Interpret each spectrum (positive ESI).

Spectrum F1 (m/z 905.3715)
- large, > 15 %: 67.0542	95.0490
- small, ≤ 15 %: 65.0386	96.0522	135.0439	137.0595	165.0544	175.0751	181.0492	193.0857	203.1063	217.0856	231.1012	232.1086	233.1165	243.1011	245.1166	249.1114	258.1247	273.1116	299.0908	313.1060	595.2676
Low-mass fragments fit 95.0490 C6H7O+, 67.0542 C5H7+. Retention time: 7.8 min.

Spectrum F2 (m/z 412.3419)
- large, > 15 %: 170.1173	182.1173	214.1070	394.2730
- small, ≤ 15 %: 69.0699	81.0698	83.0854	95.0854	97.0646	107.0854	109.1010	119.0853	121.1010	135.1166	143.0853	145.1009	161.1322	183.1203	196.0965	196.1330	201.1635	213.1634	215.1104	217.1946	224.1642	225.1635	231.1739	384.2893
Ranked ion formulas (unconfirmed): C24H46NO4+, score 0.55. Under C24H46NO4+: peaks explained: 225.1635 C17H21+, 224.1642 C13H22NO2+, 217.1946 C16H25+, 214.1070 C10H16NO4+, 213.1634 C16H21+, 201.1635 C15H21+, 196.1330 C11H18NO2+, 196.0965 C10H14NO3+, 182.1173 C10H16NO2+, 170.1173 C9H16NO2+, 161.1322 C12H17+, 145.1009 C11H13+, 143.0853 C11H11+, 135.1166 C10H15+, 121.1010 C9H13+, 119.0853 C9H11+, 109.1010 C8H13+, 107.0854 C8H11+, 97.0646 C6H9O+, 95.0854 C7H11+, 83.0854 C6H11+, 81.0698 C6H9+, 69.0699 C5H9+. Retention time: 7.9 min.

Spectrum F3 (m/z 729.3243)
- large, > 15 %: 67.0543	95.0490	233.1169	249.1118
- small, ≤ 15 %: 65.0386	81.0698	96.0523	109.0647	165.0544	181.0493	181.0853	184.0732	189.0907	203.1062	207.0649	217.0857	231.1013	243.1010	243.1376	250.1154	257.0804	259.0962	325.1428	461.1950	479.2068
Ion formula probably C42H49O11+. Another ion of the same compound would help confirm this. Estimated probability 0.62. Retention time: 8.0 min.
Fragment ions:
- 67.0543 = C5H7+
- 95.0490 = C6H7O+
- 165.0544 = C9H9O3+
- 181.0493 = C9H9O4+
- 181.0853 = C10H13O3+
- 207.0649 = C11H11O4+
- 231.1013 = C14H15O3+
- 233.1169 = C14H17O3+
- 249.1118 = C14H17O4+
- 259.0962 = C15H15O4+

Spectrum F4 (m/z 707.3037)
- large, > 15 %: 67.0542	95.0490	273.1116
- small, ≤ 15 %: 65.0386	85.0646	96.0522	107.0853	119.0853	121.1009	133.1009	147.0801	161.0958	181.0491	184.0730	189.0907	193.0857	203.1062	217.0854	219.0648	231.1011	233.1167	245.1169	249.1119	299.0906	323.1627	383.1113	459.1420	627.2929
Low-mass fragments fit 95.0490 C6H7O+, 85.0646 C5H9O+, 67.0542 C5H7+. Ranked ion formulas (unconfirmed): C39H47O12+, score 0.18. Retention time: 7.9 min.

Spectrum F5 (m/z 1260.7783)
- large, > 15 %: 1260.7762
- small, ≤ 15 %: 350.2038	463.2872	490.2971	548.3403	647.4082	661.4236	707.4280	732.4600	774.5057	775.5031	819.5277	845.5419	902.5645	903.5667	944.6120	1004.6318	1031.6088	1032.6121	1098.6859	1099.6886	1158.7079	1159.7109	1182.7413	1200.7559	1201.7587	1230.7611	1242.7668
Losses from the precursor: H2O to 1242.7668, C2H4O2 to 1200.7559. Retention time: 8.0 min.

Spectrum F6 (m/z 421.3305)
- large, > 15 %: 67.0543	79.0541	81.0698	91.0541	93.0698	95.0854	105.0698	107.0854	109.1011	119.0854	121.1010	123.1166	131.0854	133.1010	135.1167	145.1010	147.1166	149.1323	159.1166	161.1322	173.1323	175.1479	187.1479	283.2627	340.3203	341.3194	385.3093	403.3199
Ion C26H45O4+, likely [M+H]+ of C26H44O4; structure open. Estimated probability 0.71. Retention time: 7.9 min.
Fragment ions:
- 67.0543 = C5H7+
- 79.0541 = C6H7+
- 81.0698 = C6H9+
- 91.0541 = C7H7+
- 93.0698 = C7H9+
- 95.0854 = C7H11+
- 105.0698 = C8H9+
- 107.0854 = C8H11+
- 109.1011 = C8H13+
- 119.0854 = C9H11+
- 121.1010 = C9H13+
- 123.1166 = C9H15+
- 131.0854 = C10H11+
- 133.1010 = C10H13+
- 135.1167 = C10H15+
- 145.1010 = C11H13+
- 147.1166 = C11H15+
- 149.1323 = C11H17+
- 159.1166 = C12H15+
- 161.1322 = C12H17+
- 173.1323 = C13H17+
- 175.1479 = C13H19+
- 187.1479 = C14H19+
- 283.2627 = C18H35O2+
- 341.3194 = C25H41+ (CH4O4 lost)
- 385.3093 = C26H41O2+ (2 H2O lost)
- 403.3199 = C26H43O3+ (H2O lost)

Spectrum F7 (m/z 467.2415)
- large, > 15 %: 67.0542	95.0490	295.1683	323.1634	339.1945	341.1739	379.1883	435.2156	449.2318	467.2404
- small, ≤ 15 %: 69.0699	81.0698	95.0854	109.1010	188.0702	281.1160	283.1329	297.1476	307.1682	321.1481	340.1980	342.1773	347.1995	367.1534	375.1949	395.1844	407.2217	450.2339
Ion formula probably C28H35O6+. Estimated probability 0.77. Retention time: 7.9 min.
Fragment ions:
- 67.0542 = C5H7+
- 69.0699 = C5H9+
- 81.0698 = C6H9+
- 95.0490 = C6H7O+
- 95.0854 = C7H11+
- 109.1010 = C8H13+
- 281.1160 = C18H17O3+
- 283.1329 = C18H19O3+
- 295.1683 = C20H23O2+
- 297.1476 = C19H21O3+
- 307.1682 = C21H23O2+
- 321.1481 = C21H21O3+
- 323.1634 = C21H23O3+
- 339.1945 = C22H27O3+
- 341.1739 = C21H25O4+
- 347.1995 = C24H27O2+
- 367.1534 = C22H23O5+
- 375.1949 = C25H27O3+ (C3H8O3 lost)
- 395.1844 = C24H27O5+ (C4H8O lost)
- 407.2217 = C26H31O4+ (C2H4O2 lost)
- 435.2156 = C27H31O5+ (CH4O lost)
- 449.2318 = C28H33O5+ (H2O lost)
- 467.2404 = precursor

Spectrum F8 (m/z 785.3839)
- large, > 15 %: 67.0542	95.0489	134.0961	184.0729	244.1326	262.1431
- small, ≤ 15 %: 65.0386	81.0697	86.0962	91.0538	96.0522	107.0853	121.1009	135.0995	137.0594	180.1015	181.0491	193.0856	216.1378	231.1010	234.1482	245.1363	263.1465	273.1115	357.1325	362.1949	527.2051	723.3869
Low-mass fragments fit 134.0961 C9H12N+, 95.0489 C6H7O+, 67.0542 C5H7+. Retention time: 7.8 min.

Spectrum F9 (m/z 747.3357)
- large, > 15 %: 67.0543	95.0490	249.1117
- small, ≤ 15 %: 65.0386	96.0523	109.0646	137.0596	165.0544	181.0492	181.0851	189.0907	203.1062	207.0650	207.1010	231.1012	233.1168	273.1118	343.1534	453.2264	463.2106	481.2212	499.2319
Ion formula probably C42H51O12+. Estimated probability 0.82. Retention time: 8.0 min.
Fragment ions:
- 67.0543 = C5H7+
- 95.0490 = C6H7O+
- 165.0544 = C9H9O3+
- 181.0492 = C9H9O4+
- 231.1012 = C14H15O3+
- 233.1168 = C14H17O3+
- 249.1117 = C14H17O4+
- 481.2212 = C28H33O7+
- 499.2319 = C28H35O8+

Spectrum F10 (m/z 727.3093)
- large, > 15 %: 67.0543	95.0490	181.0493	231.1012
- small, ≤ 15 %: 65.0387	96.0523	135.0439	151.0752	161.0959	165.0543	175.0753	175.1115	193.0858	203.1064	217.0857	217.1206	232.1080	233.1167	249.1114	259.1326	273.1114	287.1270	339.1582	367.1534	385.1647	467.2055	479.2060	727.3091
Ion formula probably C42H47O11+. Estimated probability 0.67. Retention time: 7.8 min.
Fragment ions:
- 67.0543 = C5H7+
- 95.0490 = C6H7O+
- 135.0439 = C8H7O2+
- 151.0752 = C9H11O2+
- 165.0543 = C9H9O3+
- 181.0493 = C9H9O4+
- 193.0858 = C11H13O3+
- 203.1064 = C13H15O2+
- 217.0857 = C13H13O3+
- 231.1012 = C14H15O3+
- 233.1167 = C14H17O3+
- 249.1114 = C14H17O4+
- 259.1326 = C16H19O3+
- 287.1270 = C17H19O4+
- 339.1582 = C21H23O4+
- 367.1534 = C22H23O5+
- 479.2060 = C28H31O7+
- 727.3091 = precursor

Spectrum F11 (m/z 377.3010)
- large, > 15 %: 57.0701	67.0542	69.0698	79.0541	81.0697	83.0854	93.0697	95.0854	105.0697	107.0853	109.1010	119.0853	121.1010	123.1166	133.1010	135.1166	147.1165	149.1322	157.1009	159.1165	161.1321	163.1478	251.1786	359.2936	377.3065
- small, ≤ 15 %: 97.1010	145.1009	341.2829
Ranked ion formulas (unconfirmed): C19H41N2O5+, score 0.79. If right, neutral C19H40N2O5, [M+H]+. Under C19H41N2O5+: fragment formulas: 163.1478 C12H19+, 161.1321 C12H17+, 159.1165 C12H15+, 157.1009 C12H13+, 149.1322 C11H17+, 147.1165 C11H15+, 145.1009 C11H13+, 135.1166 C10H15+, 133.1010 C10H13+, 123.1166 C9H15+, 121.1010 C9H13+, 119.0853 C9H11+, 109.1010 C8H13+, 107.0853 C8H11+, 105.0697 C8H9+, 97.1010 C7H13+, 95.0854 C7H11+, 93.0697 C7H9+, 83.0854 C6H11+, 81.0697 C6H9+, 79.0541 C6H7+, 69.0698 C5H9+, 67.0542 C5H7+, 57.0701 C4H9+. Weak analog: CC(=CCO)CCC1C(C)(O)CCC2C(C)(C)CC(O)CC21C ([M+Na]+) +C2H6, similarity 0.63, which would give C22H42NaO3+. Retention time: 7.9 min.

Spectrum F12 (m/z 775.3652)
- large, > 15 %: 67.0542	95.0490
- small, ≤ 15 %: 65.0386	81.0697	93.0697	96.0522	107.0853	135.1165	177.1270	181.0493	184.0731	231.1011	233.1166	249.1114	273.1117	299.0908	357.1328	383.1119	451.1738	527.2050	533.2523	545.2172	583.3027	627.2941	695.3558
Low-mass fragments fit 95.0490 C6H7O+, 67.0542 C5H7+. Retention time: 7.8 min.

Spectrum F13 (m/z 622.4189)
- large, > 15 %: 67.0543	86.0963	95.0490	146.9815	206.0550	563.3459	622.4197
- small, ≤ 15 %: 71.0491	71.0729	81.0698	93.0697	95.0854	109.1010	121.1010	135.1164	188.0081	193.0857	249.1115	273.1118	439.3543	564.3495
Ion formula probably C33H62NNaO6P+. Another ion of the same compound would help confirm this. Estimated probability 0.89. Retention time: 8.1 min.
Fragment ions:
- 67.0543 = C5H7+
- 81.0698 = C6H9+
- 86.0963 = C5H12N+
- 95.0490 = C6H7O+
- 95.0854 = C7H11+
- 146.9815 = C2H5NaO4P+
- 206.0550 = C5H14NNaO4P+
- 563.3459 = C30H53NaO6P+ (C3H9N lost)
- 622.4197 = precursor

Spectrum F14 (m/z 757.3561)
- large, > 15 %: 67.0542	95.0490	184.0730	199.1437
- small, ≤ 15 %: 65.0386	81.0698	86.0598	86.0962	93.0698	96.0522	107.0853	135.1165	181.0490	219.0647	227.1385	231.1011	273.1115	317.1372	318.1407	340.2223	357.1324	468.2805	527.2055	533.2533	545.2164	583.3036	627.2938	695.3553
Low-mass fragments fit 95.0490 C6H7O+, 86.0962 C5H12N+, 86.0598 C4H8NO+, 67.0542 C5H7+. Retention time: 7.8 min.

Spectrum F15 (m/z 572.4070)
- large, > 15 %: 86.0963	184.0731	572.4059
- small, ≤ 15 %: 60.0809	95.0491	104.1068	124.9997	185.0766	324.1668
A weak lead: LPC 23:2 or its isomer PC O-23:2, C31H60NO7P, [M+H-H2O]+. Estimated probability 0.60. Retention time: 8.0 min.
Fragment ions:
- 60.0809 = C3H10N+
- 86.0963 = C5H12N+
- 104.1068 = C5H14NO+
- 124.9997 = C2H6O4P+
- 184.0731 = C5H15NO4P+
- 572.4059 = precursor

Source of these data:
Study organism: Alternaria
Instrument: Q Exactive
Method: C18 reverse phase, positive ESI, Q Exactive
Extract: ethyl acetate
Time: 3 weeks
Material: fungal culture extract
Data set: Chemical and Genetic Fungal Diversity
